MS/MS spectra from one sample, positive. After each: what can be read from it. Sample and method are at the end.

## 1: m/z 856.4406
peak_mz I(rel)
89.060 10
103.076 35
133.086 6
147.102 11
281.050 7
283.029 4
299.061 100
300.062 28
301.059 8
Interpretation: Reads as siloxane background ion. Elutes at 7.5 min.

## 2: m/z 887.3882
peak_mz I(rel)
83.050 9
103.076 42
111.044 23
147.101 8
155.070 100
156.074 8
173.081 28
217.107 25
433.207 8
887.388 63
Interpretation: Ion C40H64NaO20+, likely [M+Na]+ of C40H64O20; structure open. This ion alone may not settle the call. Elutes at 7.2 min.
Peak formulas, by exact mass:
- 83.050 = C5H7O+
- 103.076 = C5H11O2+
- 111.044 = C6H7O2+
- 147.101 = C7H15O3+
- 887.388 = C40H64NaO20+ precursor

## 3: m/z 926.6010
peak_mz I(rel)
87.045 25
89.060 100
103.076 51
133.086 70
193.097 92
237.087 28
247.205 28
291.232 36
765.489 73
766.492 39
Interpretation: Fragments with one fitting formula: 89.060 C4H9O2+, 87.045 C4H7O2+. Commonly read as 89.060 (polyethylene glycol unit), though other structures fit. Elutes at 7.5 min.

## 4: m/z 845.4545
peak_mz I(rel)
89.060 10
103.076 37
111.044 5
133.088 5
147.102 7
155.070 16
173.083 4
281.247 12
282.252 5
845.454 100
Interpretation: Fragments with one fitting formula: 89.060 C4H9O2+. Commonly read as 89.060 (polyethylene glycol unit), though other structures fit. Elutes at 7.4 min.

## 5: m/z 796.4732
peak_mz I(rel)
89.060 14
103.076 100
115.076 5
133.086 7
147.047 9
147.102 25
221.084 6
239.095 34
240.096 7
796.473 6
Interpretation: Fragments with one fitting formula: 89.060 C4H9O2+. Elutes at 7.5 min.

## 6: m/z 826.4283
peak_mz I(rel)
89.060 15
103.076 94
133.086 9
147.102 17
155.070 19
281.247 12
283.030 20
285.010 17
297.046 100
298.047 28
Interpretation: Fragments with one fitting formula: 89.060 C4H9O2+. Elutes at 7.3 min.

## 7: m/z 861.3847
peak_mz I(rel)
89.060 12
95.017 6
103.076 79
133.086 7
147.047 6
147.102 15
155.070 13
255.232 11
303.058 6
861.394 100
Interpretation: Fragments with one fitting formula: 89.060 C4H9O2+. Commonly read as 89.060 (polyethylene glycol unit), though other structures fit. Elutes at 7.5 min.

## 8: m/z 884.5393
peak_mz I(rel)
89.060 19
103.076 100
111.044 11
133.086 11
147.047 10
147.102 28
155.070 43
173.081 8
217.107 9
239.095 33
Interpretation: Fragments with one fitting formula: 89.060 C4H9O2+. Commonly read as 89.060 (polyethylene glycol unit), though other structures fit. Elutes at 7.4 min.

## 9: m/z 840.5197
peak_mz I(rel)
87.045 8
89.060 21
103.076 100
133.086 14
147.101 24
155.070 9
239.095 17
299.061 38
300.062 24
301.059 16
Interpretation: Fragments with one fitting formula: 89.060 C4H9O2+, 87.045 C4H7O2+. Commonly read as 89.060 (polyethylene glycol unit), though other structures fit. Elutes at 7.5 min.

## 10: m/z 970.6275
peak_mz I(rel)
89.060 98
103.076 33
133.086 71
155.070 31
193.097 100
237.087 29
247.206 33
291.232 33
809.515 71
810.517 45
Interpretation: Fragments with one fitting formula: 89.060 C4H9O2+. Commonly read as 89.060 (polyethylene glycol unit), though other structures fit. Elutes at 7.5 min.

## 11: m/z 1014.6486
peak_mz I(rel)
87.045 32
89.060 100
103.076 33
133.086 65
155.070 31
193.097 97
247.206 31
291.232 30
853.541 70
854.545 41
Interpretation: Fragments with one fitting formula: 89.060 C4H9O2+, 87.045 C4H7O2+. Commonly read as 89.060 (polyethylene glycol unit), though other structures fit. Elutes at 7.4 min.

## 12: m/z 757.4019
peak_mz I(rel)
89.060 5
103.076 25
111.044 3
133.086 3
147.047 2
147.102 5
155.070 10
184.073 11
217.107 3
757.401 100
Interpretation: Fragments with one fitting formula: 89.060 C4H9O2+. Commonly read as 89.060 (polyethylene glycol unit), though other structures fit. Elutes at 7.5 min.

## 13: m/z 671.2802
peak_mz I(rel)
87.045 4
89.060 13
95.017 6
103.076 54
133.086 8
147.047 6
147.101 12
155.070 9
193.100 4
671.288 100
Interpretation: Fragments with one fitting formula: 89.060 C4H9O2+, 87.045 C4H7O2+. Commonly read as 89.060 (polyethylene glycol unit), though other structures fit. Elutes at 7.3 min.

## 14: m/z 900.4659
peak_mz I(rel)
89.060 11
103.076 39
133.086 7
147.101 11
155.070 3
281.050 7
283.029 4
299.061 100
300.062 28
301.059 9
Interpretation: Reads as siloxane background ion. Elutes at 7.5 min.

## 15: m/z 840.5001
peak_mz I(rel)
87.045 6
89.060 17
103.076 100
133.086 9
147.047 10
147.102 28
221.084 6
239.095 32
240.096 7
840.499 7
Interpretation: Fragments with one fitting formula: 89.060 C4H9O2+, 87.045 C4H7O2+. Commonly read as 89.060 (polyethylene glycol unit), though other structures fit. Elutes at 7.4 min.

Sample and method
Organism or sample type: Homo sapiens
Acquired on: Q Exactive
Study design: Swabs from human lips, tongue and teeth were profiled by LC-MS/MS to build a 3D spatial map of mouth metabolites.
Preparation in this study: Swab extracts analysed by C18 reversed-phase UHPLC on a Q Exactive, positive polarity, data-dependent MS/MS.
Method: C18 RP-UHPLC, Q Exactive, positive mode
Material: mouth swab
Dataset: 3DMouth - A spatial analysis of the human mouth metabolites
